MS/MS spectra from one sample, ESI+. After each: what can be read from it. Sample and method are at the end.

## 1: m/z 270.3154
strong (>30%): 186.2206 [C12H28N+ (C6H12 lost)] 270.3164 [C18H40N+ (precursor)]
weak (<5%): 85.1027 96.0844 100.1120 [C6H14N+] 109.0514 123.0753 128.9555 128.9850 132.0005 147.0906 184.2073 185.2170 187.2237 188.9188 191.1530 194.0183 194.9241 206.9928 232.2470 241.0070 252.1115
Annotation: Ion formula C18H40N+; adduct and structure open. Likely class: Organonitrogen compounds. A better scan would help confirm this. Estimated probability 0.93. Observed at 5.4 min.

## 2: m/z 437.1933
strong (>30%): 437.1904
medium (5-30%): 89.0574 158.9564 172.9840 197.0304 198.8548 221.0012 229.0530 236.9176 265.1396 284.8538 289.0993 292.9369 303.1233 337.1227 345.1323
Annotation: Ion formula probably C24H30NaO6+. A better scan would help confirm this. Observed at 5.5 min.

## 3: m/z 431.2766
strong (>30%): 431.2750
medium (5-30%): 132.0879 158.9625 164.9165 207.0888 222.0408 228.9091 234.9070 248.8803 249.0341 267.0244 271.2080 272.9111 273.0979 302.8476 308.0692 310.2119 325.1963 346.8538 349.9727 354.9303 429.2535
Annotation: Ion formula C24H40NaO5+; adduct and structure open. A better scan would help confirm this. Much of the strong signal is not assigned to this ion. Observed at 4.8 min.

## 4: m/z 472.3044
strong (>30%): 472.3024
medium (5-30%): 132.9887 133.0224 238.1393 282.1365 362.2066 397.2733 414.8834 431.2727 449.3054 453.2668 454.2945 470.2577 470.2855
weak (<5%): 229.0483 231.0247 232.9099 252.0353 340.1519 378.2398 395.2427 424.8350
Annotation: Ion formula probably C26H43NNaO5+. Observed at 5.1 min.

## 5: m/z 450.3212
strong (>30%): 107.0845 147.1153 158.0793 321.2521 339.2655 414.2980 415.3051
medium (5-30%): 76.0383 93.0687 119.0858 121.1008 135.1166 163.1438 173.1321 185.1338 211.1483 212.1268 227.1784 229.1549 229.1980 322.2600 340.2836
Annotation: [M+H]+ of C26H43NO5; probably glycodeoxycholic acid, CC(CCC(=O)NCC(=O)O)C1CCC2C3CCC4CC(O)CCC4(C)C3CC(O)C12C or a near isomer. Observed at 5.1 min.

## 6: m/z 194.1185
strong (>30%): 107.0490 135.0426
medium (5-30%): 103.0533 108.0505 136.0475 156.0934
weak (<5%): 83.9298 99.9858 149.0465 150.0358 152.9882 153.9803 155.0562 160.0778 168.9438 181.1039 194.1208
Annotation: Ion formula C11H16NO2+; adduct and structure open. A better scan would help confirm this. Observed at 5.0 min.

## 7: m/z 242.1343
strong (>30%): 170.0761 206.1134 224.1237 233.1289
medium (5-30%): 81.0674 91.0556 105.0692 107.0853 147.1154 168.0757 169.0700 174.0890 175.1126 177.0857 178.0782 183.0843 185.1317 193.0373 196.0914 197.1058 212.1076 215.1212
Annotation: Mass differences fit H2O to 224.1237, 2 H2O to 206.1134, C2H6O to 196.0914. Observed at 4.9 min.

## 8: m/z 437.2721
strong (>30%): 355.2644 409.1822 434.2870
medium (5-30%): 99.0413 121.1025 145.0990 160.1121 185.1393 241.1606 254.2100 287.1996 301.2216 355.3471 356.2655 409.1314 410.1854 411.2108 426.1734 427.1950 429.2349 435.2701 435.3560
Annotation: Ion formula probably C25H41O4S+. A better scan would help confirm this. Much of the strong signal is not assigned to this ion. Observed at 4.9 min.

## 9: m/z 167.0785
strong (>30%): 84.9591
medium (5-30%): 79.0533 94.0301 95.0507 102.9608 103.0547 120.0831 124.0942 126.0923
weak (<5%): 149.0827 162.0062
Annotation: No annotation. Observed at 5.3 min.

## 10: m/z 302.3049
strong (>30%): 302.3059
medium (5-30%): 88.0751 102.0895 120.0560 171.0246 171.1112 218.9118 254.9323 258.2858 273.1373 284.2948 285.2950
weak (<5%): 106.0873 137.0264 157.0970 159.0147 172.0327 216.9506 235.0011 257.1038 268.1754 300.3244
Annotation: Ion formula C18H40NO2+; adduct and structure open. Observed at 5.1 min.

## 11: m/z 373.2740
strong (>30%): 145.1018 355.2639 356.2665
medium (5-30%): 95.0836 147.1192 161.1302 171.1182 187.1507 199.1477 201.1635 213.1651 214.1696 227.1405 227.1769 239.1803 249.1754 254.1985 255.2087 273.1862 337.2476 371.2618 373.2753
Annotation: Ion formula C24H37O3+; adduct and structure open. Observed at 4.8 min.

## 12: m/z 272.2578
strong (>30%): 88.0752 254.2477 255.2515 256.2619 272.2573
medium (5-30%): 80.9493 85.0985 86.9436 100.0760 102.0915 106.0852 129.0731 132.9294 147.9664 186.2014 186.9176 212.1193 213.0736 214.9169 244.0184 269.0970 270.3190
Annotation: Ion formula C16H34NO2+; adduct and structure open. Much of the strong signal is not assigned to this ion. Observed at 4.5 min.

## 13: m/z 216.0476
strong (>30%): 201.0246 [C11H7NOS+•] 216.0468 [C12H10NOS+ (precursor)]
medium (5-30%): 84.9575 128.0627 [C10H8+•] 129.0685 161.0391 171.0269 [C11H7S+ (CH3NO lost)] 173.0278 183.0631 188.0542 189.0358 [C11H9OS+ (HCN lost)] 198.0359 202.0202
weak (<5%): 106.0648 116.0633 129.8473 131.0475 143.0834 145.0605 188.1282 200.9813 203.0229
Annotation: C12H10NOS+; most likely C12H9NOS as [M+H]+. No structure assigned. A better scan would help confirm this. Estimated probability 0.76. Observed at 4.3 min.

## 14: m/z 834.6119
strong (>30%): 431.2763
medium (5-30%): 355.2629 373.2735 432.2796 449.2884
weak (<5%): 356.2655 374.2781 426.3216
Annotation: Ion formula probably C48H84NO10+. Observed at 4.9 min.

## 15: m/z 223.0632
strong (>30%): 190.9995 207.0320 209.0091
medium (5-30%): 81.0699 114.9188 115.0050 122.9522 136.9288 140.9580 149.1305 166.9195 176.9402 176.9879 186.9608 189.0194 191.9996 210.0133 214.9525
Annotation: Ion formula probably C9H19S3+. A better scan would help confirm this. Much of the strong signal is not assigned to this ion. Observed at 4.5 min.

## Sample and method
Acquired on: maXis
Sample metadata: extract: methanol; strain: Lactobacillus vaginalis EX336960VC11; time: 72 h anaerobic incubation; run type: medium control; medium: fecal culture medium with bile salts; method: polar C18 reverse phase, positive ESI, maXis Q-ToF
Project: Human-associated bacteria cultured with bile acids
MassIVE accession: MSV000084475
